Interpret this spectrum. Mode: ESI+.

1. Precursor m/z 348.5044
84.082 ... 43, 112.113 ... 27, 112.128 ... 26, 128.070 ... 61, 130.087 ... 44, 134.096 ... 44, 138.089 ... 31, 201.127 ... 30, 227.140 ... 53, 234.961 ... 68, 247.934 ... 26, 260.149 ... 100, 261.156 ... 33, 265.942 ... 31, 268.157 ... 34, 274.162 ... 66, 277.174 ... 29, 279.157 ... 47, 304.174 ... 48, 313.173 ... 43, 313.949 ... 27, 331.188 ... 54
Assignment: Low-mass fragments fit 134.096 C9H12N+, 130.087 C6H12NO2+. It comes off at 0.2 min.

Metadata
Species: Mus musculus
Instrument: impact
Run details: health: healthy; method: C18 RP-UHPLC, Bruker Maxis Impact, positive ESI; extract: methanol-water (1:1); material: caecum tissue
Dataset: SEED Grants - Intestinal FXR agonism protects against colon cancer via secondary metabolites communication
